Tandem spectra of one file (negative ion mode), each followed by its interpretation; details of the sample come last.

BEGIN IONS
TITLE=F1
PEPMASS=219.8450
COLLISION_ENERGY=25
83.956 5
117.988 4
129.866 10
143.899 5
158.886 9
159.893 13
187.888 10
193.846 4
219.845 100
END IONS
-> Likely inorganic or metal-containing ion. Elutes at 6.9 min.

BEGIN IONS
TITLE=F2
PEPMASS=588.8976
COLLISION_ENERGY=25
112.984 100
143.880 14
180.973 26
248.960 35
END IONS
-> Likely inorganic or metal-containing ion. Elutes at 6.9 min.

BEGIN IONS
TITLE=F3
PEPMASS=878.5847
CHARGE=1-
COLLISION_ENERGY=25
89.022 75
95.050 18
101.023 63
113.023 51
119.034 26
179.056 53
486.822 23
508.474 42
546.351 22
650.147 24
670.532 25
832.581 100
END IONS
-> Ion formula C45H84NO15-; adduct and structure open. Elutes at 6.9 min.

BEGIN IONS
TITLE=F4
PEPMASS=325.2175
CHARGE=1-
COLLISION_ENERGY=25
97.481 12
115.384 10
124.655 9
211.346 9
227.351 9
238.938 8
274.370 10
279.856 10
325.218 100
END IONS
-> Ion formula probably C22H29O2-. This scan alone may not settle the call. Elutes at 6.8 min.

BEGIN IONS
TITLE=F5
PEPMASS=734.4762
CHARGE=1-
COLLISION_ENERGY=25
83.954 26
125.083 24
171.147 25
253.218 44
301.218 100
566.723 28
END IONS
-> Likely the lipid PE 36:6 (C41H70NO8P, [M-H]-). Elutes at 6.9 min.
Fragment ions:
  253.218 C16H29O2-
  301.218 C20H29O2-

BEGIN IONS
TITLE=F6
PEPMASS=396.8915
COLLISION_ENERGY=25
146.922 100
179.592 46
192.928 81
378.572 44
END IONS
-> Likely inorganic or metal-containing ion. This scan alone may not settle the call. Elutes at 6.8 min.

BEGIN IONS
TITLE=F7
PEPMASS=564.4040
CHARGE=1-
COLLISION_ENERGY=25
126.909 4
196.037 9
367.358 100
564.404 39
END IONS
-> Likely the lipid LPE 24:0 (C29H60NO7P, [M-H]-). Elutes at 6.9 min.
Fragment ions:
  196.037 C5H11NO5P-
  367.358 C24H47O2-
  564.404 C29H59NO7P- (precursor)

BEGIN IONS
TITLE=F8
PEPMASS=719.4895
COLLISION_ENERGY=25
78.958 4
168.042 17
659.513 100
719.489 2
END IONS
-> Ion formula probably C38H72O10P-. This scan alone may not settle the call. The spectrum may be mixed. Elutes at 6.8 min.

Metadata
Species: Homo sapiens
Mass spectrometer: Thermo Q Exactive Orbitrap
Preparation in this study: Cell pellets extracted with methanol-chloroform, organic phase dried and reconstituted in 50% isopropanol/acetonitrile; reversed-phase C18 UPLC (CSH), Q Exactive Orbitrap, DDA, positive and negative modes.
Method: negative ion mode
Medium: DMEM with 10% fetal bovine serum
Genotype: STBD1 knockdown (shSTBD1)
Extract: methanol-chloroform lipid extraction
Material: renal cancer cells
Strain: RCC4
Title: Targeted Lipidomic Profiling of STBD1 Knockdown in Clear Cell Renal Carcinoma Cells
